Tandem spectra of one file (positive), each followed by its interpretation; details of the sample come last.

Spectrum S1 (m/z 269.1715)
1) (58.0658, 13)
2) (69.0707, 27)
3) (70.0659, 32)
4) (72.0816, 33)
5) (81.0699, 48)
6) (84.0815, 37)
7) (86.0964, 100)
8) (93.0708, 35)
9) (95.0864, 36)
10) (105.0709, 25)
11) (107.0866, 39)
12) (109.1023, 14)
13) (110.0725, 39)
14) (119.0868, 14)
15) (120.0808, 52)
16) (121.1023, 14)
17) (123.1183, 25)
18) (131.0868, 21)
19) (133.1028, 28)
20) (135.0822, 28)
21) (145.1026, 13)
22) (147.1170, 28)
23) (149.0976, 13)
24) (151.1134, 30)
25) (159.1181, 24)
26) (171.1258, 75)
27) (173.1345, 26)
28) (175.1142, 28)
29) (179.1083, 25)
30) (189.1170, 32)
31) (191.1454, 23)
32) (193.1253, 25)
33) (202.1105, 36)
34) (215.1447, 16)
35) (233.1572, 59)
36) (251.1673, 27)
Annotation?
Low-mass fragments fit 86.0964 C5H12N+, 72.0816 C4H10N+, 69.0707 C5H9+, 58.0658 C3H8N+. Possible markers: 86.0964 (leucine or isoleucine immonium). Formula: undetermined. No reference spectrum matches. It comes off at 119 s.

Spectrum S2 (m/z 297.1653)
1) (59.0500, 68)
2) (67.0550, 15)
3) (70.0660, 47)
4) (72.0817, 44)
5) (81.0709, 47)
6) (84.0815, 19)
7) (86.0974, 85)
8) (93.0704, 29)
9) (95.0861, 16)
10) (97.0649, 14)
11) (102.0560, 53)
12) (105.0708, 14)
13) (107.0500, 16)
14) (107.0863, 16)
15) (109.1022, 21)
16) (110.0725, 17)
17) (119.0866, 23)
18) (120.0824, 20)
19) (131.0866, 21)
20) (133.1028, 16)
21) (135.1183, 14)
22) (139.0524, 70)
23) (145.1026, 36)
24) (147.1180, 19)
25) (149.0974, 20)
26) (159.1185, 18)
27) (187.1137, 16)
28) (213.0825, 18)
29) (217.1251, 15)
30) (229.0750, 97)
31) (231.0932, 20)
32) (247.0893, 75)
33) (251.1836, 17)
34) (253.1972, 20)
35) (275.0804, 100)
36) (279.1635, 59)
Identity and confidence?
Low-mass fragments fit 131.0866 C10H11+, 109.1022 C8H13+, 107.0863 C8H11+, 107.0500 C7H7O+, 105.0708 C8H9+, 95.0861 C7H11+, 93.0704 C7H9+, 86.0974 C5H12N+, 84.0815 C5H10N+, 81.0709 C6H9+, 72.0817 C4H10N+, 70.0660 C4H8N+, 67.0550 C5H7+, 59.0500 C3H7O+. Possible markers: 86.0974 (leucine or isoleucine immonium), 84.0815 (lysine or pipecolate immonium), 70.0660 (proline immonium). Formula: undetermined. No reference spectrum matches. It comes off at 150 s.

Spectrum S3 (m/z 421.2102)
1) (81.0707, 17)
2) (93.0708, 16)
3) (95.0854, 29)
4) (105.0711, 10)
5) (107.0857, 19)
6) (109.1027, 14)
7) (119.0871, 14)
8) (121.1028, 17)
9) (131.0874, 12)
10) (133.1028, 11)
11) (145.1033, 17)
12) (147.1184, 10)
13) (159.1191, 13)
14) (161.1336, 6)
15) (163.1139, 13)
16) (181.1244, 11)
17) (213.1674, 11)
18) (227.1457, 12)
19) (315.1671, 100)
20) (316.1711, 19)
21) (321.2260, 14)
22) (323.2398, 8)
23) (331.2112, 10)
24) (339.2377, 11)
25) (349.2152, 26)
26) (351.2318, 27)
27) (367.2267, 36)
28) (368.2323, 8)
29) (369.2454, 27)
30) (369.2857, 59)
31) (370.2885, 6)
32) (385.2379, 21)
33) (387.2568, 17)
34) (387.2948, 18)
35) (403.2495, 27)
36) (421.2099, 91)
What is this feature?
Ion formula probably C23H30N2NaO4+. Another ion of the same compound would help confirm this. Much of the strong signal is not assigned to this ion. It comes off at 243 s.

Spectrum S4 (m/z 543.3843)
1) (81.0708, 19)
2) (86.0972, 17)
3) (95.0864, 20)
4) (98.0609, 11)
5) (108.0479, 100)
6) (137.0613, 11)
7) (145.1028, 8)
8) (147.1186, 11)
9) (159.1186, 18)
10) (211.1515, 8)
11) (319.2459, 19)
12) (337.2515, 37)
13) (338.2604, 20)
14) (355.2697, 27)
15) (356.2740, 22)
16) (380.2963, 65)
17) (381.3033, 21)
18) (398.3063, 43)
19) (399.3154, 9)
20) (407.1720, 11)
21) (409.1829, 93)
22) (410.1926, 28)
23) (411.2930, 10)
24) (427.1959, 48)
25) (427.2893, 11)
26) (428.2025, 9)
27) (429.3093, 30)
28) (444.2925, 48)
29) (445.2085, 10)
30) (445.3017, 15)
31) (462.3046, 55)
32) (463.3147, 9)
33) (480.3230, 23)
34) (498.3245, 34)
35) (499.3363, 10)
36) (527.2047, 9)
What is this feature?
Low-mass fragments fit 98.0609 C5H8NO+, 95.0864 C7H11+, 86.0972 C5H12N+, 81.0708 C6H9+. Possible markers: 86.0972 (leucine or isoleucine immonium). Formula: undetermined. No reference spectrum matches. It comes off at 226 s.

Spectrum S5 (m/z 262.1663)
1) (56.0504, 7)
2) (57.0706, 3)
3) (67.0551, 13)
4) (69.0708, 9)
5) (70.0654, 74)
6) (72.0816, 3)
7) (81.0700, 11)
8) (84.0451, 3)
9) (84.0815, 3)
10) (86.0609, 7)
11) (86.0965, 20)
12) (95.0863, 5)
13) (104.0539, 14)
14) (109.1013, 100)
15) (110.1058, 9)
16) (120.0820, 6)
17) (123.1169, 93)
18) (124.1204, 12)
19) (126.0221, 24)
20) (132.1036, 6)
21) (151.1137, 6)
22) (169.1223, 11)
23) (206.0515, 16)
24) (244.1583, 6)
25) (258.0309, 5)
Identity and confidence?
Tentative formulas, best first: C12H24NO5+ (65% of fragment height). Top candidate: [M+H]+ of C12H23NO5. Assuming C12H24NO5+: assigned ions: 169.1223 C10H17O2+, 123.1169 C9H15+, 109.1013 C8H13+, 95.0863 C7H11+, 86.0965 C5H12N+, 86.0609 C4H8NO+, 81.0700 C6H9+, 70.0654 C4H8N+, 69.0708 C5H9+, 67.0551 C5H7+, 56.0504 C3H6N+. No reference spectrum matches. It comes off at 86 s.

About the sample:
Sample origin: Mus musculus
Acquired on: Q-Exactive
Preparation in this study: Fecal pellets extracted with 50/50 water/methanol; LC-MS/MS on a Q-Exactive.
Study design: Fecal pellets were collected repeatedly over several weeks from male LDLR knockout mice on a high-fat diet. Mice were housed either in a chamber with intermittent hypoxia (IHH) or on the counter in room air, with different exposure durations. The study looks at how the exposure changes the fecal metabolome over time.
Time: collection 7
Medium: high-fat diet
Latitude and longitude as deposited: 32.84 N, 117.26 W
Setting: On counter
Cage: 12
Dose: 4 weeks
Genotype: LDLR knockout
Extract: 50/50 water/methanol
Material: feces
Treatment: room air control
Data set: Mouse Fecal Metabolites
Accession: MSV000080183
